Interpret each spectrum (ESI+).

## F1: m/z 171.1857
**short** 55.055 [C4H7+]; 67.055 [C5H7+]; 72.081 [C4H10N+]; 89.071; 101.116; 109.101; 128.144 [C8H18N+]; 171.186 [C10H23N2+ precursor]
**medium** 142.147
**tall** 100.112 [C6H14N+]
Call: Ion C10H23N2+, likely [M+H]+ of C10H22N2; structure open. RT = 4.9 min.
Ranked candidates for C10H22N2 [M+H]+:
  N,N,N',N'-tetraethylethene-1,2-diamine, CCN(C=CN(CC)CC)CC (17%)
  not listed (83%)

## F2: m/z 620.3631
**medium** 97.101 [C7H13+]; 107.086 [C8H11+]; 153.091 [C9H13O2+]; 171.102 [C9H15O3+]; 189.113 [C9H17O4+]; 228.131; 397.222 [C21H33O7+]; 415.233 [C21H35O8+]
**tall** 125.096 [C8H13O+]; 227.128 [C12H19O4+]
Call: Tentative composition C30H54NO12+. RT = 4.8 min

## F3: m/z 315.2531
**medium** 71.086 [C5H11+]; 85.101 [C6H13+]; 99.080 [C6H11O+]; 109.101 [C8H13+]; 113.096 [C7H13O+]; 149.060
**tall** 67.055 [C5H7+]; 81.070 [C6H9+]; 95.086 [C7H11+]; 279.232 [C18H31O2+]
Call: Ion C18H35O4+, likely [M+H]+ of C18H34O4; structure open. RT = 4.8 min

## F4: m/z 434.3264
**medium** 95.085 [C7H11+]; 107.086 [C8H11+]; 109.101 [C8H13+]; 120.089; 133.102 [C10H13+]; 135.081 [C9H11O+]; 197.082 [C10H13O4+]; 357.278 [C24H37O2+]; 399.289 [C26H39O3+]
**tall** 119.086 [C9H11+]
Call: Ion C26H44NO4+, likely [M+NH4]+ of C26H40O4; structure open. RT = 4.9 min

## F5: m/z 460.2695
**short** 69.034; 107.086 [C8H11+]; 129.055; 136.084; 165.091 [C10H13O2+]
**medium** 120.089; 135.081 [C9H11O+]
**tall** 119.086 [C9H11+]
Call: Tentative composition C26H38NO6+. This scan alone may not settle the call. RT = 4.8 min

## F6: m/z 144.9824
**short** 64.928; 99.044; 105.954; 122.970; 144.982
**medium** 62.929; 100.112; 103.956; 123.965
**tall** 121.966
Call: Reads as inorganic or metal-containing ion. RT = 5.1 min

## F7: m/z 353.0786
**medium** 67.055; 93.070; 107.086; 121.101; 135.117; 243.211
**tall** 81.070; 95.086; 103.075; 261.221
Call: Low-mass fragments fit 135.117 C10H15+, 121.101 C9H13+, 107.086 C8H11+, 103.075 C5H11O2+, 95.086 C7H11+, 93.070 C7H9+, 81.070 C6H9+, 67.055 C5H7+. No confident formula. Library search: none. RT = 5.0 min

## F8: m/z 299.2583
**medium** 67.055 [C5H7+]; 97.101 [C7H13+]
**tall** 57.070 [C4H9+]; 69.070 [C5H9+]; 71.086 [C5H11+]; 81.070 [C6H9+]; 83.086 [C6H11+]; 89.060; 95.086 [C7H11+]; 109.101 [C8H13+]
Call: Ion C18H35O3+, likely [M+H]+ of C18H34O3; structure open. Likely class: Fatty Acyls. RT = 5.1 min.
Ranked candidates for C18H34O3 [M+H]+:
  9-Oxooctadecanoic acid, CCCCCCCCCC(=O)CCCCCCCC(=O)O (30%)
  10-Oxooctadecanoic acid, CCCCCCCCC(=O)CCCCCCCCC(=O)O (5%)
  FA 18:1+1O, CCCCCCCCC1OC1CCCCCCCC(=O)O (4%)
  not listed (61%)

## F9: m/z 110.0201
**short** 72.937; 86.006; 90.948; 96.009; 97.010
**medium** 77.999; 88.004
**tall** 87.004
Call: Probably not a sample metabolite as such: magnesium adduct ion, MgC2H4N3O+. This scan alone may not settle the call. RT = 5.0 min

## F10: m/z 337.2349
**short** 81.070 [C6H9+]; 93.070 [C7H9+]; 95.086 [C7H11+]; 107.086 [C8H11+]; 109.101 [C8H13+]; 119.086 [C9H11+]; 121.101 [C9H13+]; 151.112 [C10H15O+]; 319.243
**tall** 337.235 [C18H34NaO4+ precursor]
Call: Tentatively the lipid FA 18:1;O2 (C18H34O4, [M+Na]+). This ion alone may not settle the call. RT = 4.7 min

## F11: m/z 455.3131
**medium** 69.070 [C5H9+]; 81.070 [C6H9+]; 89.060; 95.086 [C7H11+]; 109.101 [C8H13+]; 133.086; 165.091 [C10H13O2+]; 239.149; 285.243 [C17H33O3+]
**tall** 455.314 [C27H44NaO4+ precursor]
Call: Tentative composition C27H44NaO4+. This ion alone may not settle the call. RT = 4.9 min

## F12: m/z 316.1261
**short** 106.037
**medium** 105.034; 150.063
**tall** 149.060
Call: Tentative composition C18H19O5+. What was isolated is the M+1 isotope of that ion. RT = 5.0 min

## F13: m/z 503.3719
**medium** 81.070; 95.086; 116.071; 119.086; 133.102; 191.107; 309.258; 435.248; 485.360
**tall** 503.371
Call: Low-mass fragments fit 133.102 C10H13+, 119.086 C9H11+, 116.071 C5H10NO2+, 95.086 C7H11+, 81.070 C6H9+. No confident formula. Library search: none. RT = 4.8 min

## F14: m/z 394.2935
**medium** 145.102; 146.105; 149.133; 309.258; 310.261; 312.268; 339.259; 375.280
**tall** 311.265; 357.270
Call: Low-mass fragments fit 149.133 C11H17+, 145.102 C11H13+. No confident formula. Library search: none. RT = 4.7 min

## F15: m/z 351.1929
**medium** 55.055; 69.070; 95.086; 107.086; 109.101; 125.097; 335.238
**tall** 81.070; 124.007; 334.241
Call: Low-mass fragments fit 125.097 C8H13O+, 109.101 C8H13+, 107.086 C8H11+, 95.086 C7H11+, 81.070 C6H9+, 69.070 C5H9+, 55.055 C4H7+. No confident formula. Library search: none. RT = 4.9 min

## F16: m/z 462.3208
**short** 109.101 [C8H13+]; 121.101 [C9H13+]; 427.285 [C27H39O4+]
**medium** 74.097; 81.070 [C6H9+]; 95.086 [C7H11+]; 175.112 [C12H15O+]; 189.128 [C13H17O+]; 203.144 [C14H19O+]
**tall** 149.096 [C10H13O+]
Call: Ion C27H44NO5+, likely [M+NH4]+ of C27H40O5; structure open. This scan alone may not settle the call. RT = 4.7 min

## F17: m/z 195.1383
**medium** 67.055 [C5H7+]; 81.070 [C6H9+]; 93.070 [C7H9+]; 113.964; 149.060; 149.962; 172.978
**tall** 89.060; 95.049 [C6H7O+]; 167.070
Call: Composition C12H19O2+; not identified further. RT = 4.9 min

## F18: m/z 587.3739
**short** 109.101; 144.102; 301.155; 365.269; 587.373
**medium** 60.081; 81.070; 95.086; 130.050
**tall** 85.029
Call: Low-mass fragments fit 144.102 C7H14NO2+, 130.050 C5H8NO3+, 109.101 C8H13+, 95.086 C7H11+, 85.029 C4H5O2+, 81.070 C6H9+, 60.081 C3H10N+. No confident formula. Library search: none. RT = 5.0 min

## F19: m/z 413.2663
**short** 107.086; 135.081 [C9H11O+]
**tall** 119.086 [C9H11+]; 413.266 [C24H38NaO4+ precursor]
Call: Tentatively 7alpha-hydroxy-3-oxo-5beta-cholan-24-oate, CC(CCC(=O)O)C1CCC2C3C(O)CC4CC(=O)CCC4(C)C3CCC12C or a related isomer (C24H38O4, [M+Na]+). RT = 5.0 min.
Ranked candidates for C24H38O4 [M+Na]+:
  7alpha-hydroxy-3-oxo-5beta-cholan-24-oate, CC(CCC(=O)O)C1CCC2C3C(O)CC4CC(=O)CCC4(C)C3CCC12C (27%)
  CC(CCC(=O)O)C1CCC2C3CC(=O)C4CC(O)CCC4(C)C3CCC12C (17%)
  Apocholic acid, CC(CCC(=O)O)C1CCC2=C3CCC4CC(O)CCC4(C)C3CC(O)C21C (13%)
  3beta-Hydroxy-11-oxo-5beta-cholan-24-oic Acid, CC(CCC(=O)O)C1CCC2C3CCC4CC(O)CCC4(C)C3C(=O)CC12C (7%)
  not listed (36%)

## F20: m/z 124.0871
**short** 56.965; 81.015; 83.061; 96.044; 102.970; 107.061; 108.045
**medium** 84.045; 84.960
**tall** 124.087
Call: Tentative composition C6H10N3+. This spectrum alone may not be enough to confirm it. RT = 4.8 min

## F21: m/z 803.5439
**short** 135.117; 195.139; 215.180; 339.269; 413.266; 415.282
**medium** 357.279 [C24H37O2+]; 358.282; 412.254
**tall** 411.251 [C24H36NaO4+]
Call: Tentatively 12-Ketolithocholic acid, CC(CCC(=O)O)C1CCC2C3CCC4CC(O)CCC4(C)C3CC(=O)C12C or a related isomer (C24H38O4, [2M+Na]+). This ion alone may not settle the call. RT = 4.9 min

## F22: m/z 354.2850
**medium** 59.050 [C3H7O+]; 81.070 [C6H9+]; 95.086 [C7H11+]; 107.086 [C8H11+]; 121.101 [C9H13+]; 159.117 [C12H15+]; 213.164; 319.242
**tall** 103.075 [C5H11O2+]; 337.253
Call: Tentative composition C17H40NO6+. RT = 5.0 min.
Ranked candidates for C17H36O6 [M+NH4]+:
  CCCCOCCOCCOCOCCOCCOCCCC (26%)
  CCCCCCOCCOCCOCCOCCOCCOC (3%)
  not listed (71%)

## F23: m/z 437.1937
**short** 95.086 [C7H11+]; 109.101 [C8H13+]; 135.117 [C10H15+]; 194.082; 362.276; 367.299; 403.322
**medium** 245.165; 385.310
**tall** 437.194 [C24H30NaO6+ precursor]
Call: Tentative composition C24H30NaO6+. This scan alone may not settle the call. RT = 4.8 min

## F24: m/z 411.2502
**short** 134.985; 152.995; 162.979; 237.052; 255.063 [C13H12NaO4+]; 293.115; 311.126 [C17H20NaO4+]; 311.265
**medium** 180.990
**tall** 411.251 [C24H36NaO4+ precursor]
Call: Ion C24H36NaO4+, likely [M+Na]+ of C24H36O4; structure open. This ion alone may not settle the call. RT = 4.8 min

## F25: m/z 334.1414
**short** 106.037
**medium** 105.034 [C7H5O+]; 151.065
**tall** 149.060 [C9H9O2+]; 150.063
Call: [M+Na]+ of C19H21NO3; best candidate, uncertain: Piperettine, O=C(C=CC=CC=Cc1ccc2c(c1)OCO2)N1CCCCC1. This ion alone may not settle the call. RT = 5.0 min

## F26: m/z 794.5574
**short** 326.256; 391.285 [C24H39O4+]
**medium** 147.117 [C11H15+]; 325.253 [C23H33O+]; 353.248 [C24H33O2+]; 372.262; 390.272; 406.295 [C24H40NO4+]
**tall** 371.258 [C24H35O3+]; 389.269 [C24H37O4+]
Call: Ion C48H76NO8+, likely [2M+NH4]+ of C24H36O4; structure open. This ion alone may not settle the call. RT = 4.8 min

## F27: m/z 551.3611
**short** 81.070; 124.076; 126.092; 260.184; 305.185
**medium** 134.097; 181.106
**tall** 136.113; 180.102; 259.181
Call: Low-mass fragments fit 136.113 C9H14N+, 134.097 C9H12N+, 81.070 C6H9+. No confident formula. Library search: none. RT = 4.9 min

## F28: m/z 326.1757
**short** 72.081 [C4H10N+]; 139.112 [C9H15O+]; 197.118 [C11H17O3+]
**medium** 98.984; 125.096 [C8H13O+]; 131.049 [C9H7O+]; 161.060 [C10H9O2+]
**tall** 98.060 [C5H8NO+]; 165.115 [C10H15NO+•]; 326.175 [C20H24NO3+ precursor]
Call: [M+H]+ of C20H23NO3; best candidate, uncertain: O=C(C=CC=CCCC=Cc1ccc2c(c1)OCO2)N1CCCC1. RT = 5.1 min.
Ranked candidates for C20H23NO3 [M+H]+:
  O=C(C=CC=CCCC=Cc1ccc2c(c1)OCO2)N1CCCC1 (68%)
  not listed (32%)

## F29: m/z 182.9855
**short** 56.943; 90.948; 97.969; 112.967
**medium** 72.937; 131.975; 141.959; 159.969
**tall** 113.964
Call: Reads as inorganic or metal-containing ion. RT = 5.1 min

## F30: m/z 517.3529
**short** 69.070 [C5H9+]; 81.070 [C6H9+]; 91.889; 95.086 [C7H11+]; 121.102 [C9H13+]; 135.117 [C10H15+]; 203.053; 385.347 [C27H45O+]
**medium** 223.170 [C14H23O2+]
**tall** 517.352 [C31H49O6+ precursor]
Call: Tentative composition C31H49O6+. RT = 5.1 min.
Ranked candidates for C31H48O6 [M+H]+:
  CC(=O)OC1CCC2(C)C(=CC(=O)C3C2CCC2(C)C(C(C)CCCC(C)(C)O)CCC32)C1OC(C)=O (5%)
  CC(=O)OC1CCC2(C)C(=CC(=O)C3C2CCC2(C)C(C(C)CCCC(C)(C)OC(C)=O)CCC32)C1O (3%)
  Fusidic acid, CC(=O)OC1CC2(C)C(CC(O)C3C4(C)CCC(O)C(C)C4CCC32C)C1=C(CCC=C(C)C)C(=O)O (3%)
  not listed (89%)

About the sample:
Organism or sample type: Homo sapiens
MS platform: Q Exactive
Study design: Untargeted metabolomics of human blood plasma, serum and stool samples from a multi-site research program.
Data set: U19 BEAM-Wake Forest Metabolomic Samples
Tags: Serum, Plasma, Fecal
